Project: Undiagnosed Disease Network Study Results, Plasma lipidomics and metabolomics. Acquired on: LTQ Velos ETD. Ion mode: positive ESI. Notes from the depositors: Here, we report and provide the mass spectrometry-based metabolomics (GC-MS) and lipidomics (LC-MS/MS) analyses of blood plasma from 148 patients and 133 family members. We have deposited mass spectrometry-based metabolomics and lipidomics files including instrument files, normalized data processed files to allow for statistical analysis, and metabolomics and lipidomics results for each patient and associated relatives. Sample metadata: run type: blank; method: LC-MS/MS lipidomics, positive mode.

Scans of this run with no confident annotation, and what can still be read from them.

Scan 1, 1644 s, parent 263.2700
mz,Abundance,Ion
146.1541,2,
132.1384,100,C7H18NO+
Interpretation: Tentative composition C14H35N2O2+.

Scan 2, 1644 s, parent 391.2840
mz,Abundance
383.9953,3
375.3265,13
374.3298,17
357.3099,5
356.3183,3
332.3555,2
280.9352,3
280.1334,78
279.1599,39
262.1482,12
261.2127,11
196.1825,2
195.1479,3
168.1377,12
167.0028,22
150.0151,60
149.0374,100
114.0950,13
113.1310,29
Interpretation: Tentative composition C24H39O4+. Much of the strong signal is not assigned to this ion.

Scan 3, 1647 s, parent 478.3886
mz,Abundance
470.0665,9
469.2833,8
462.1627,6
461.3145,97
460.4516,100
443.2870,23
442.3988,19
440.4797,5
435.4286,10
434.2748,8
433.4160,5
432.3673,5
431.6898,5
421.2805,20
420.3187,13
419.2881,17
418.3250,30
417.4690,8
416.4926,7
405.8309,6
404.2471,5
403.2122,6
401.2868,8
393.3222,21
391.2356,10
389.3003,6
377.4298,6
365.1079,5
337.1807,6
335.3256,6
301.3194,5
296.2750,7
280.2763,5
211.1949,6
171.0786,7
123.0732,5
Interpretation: Tentative composition C29H52NO4+. A better scan would help confirm this. Much of the strong signal is not assigned to this ion.

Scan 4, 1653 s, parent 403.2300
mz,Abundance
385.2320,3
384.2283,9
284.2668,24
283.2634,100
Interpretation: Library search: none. Formula candidates: C24H35O3S+, score 0.21.

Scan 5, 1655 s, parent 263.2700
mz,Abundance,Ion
146.1540,2,
132.1383,100,C7H18NO+
Interpretation: Tentative composition C14H35N2O2+.

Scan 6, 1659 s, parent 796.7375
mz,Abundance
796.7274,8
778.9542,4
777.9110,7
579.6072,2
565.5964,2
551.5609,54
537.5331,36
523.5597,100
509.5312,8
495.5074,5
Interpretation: Tentative composition C49H98NO6+. Much of the strong signal is not assigned to this ion.

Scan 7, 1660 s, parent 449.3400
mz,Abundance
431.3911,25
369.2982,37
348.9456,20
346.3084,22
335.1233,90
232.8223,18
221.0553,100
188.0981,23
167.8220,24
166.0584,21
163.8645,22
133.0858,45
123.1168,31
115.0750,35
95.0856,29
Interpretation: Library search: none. Formula: undetermined. Fragments with one fitting formula: 133.0858 C6H13O3+, 123.1168 C9H15+, 115.0750 C6H11O2+, 95.0856 C7H11+.

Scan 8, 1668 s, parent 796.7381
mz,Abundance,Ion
778.9062,3,
777.9378,3,
579.6073,4,C39H79O2+
551.5698,58,
537.5730,25,
524.2365,3,
523.5309,100,
509.5312,4,
495.5302,8,
Interpretation: Tentative composition C49H98NO6+.

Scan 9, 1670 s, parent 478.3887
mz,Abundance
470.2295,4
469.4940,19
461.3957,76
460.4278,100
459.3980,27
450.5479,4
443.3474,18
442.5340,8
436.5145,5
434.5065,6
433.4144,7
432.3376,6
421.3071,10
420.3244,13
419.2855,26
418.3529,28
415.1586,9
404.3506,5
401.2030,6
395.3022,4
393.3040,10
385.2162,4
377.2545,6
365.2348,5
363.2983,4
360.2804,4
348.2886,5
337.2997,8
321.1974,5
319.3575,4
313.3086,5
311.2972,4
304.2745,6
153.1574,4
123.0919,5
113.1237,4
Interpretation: Tentative composition C29H52NO4+. Much of the strong signal is not assigned to this ion.

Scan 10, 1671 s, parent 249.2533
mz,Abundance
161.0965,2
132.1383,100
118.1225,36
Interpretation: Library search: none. Formula: undetermined. Fragments with one fitting formula: 132.1383 C7H18NO+, 118.1225 C6H16NO+.

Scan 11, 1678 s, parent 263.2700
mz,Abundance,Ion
132.1383,100,C7H18NO+
Interpretation: Tentative composition C14H35N2O2+.

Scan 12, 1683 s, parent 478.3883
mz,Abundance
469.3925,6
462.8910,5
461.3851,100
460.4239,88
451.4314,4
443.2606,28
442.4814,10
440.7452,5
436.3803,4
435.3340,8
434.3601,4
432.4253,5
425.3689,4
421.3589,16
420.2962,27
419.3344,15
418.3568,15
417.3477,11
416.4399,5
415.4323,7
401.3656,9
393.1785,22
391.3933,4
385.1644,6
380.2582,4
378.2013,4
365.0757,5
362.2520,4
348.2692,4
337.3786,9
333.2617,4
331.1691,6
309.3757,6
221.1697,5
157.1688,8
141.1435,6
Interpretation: Tentative composition C29H52NO4+.

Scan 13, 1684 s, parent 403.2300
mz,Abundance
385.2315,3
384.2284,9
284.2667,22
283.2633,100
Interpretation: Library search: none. Formula candidates: C24H35O3S+, score 0.13.

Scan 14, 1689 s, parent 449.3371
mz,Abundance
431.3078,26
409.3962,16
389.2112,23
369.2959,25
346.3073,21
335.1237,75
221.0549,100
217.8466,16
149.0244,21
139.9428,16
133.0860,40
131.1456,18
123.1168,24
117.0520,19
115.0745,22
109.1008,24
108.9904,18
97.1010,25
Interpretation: Tentative composition C26H45N2O4+. A better scan would help confirm this.

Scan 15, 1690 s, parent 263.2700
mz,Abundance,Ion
146.1541,2,
132.1382,100,C7H18NO+
Interpretation: Tentative composition C14H35N2O2+.

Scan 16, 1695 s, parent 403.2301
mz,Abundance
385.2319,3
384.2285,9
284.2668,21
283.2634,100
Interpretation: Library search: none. Formula candidates: C24H35O3S+, score 0.20.
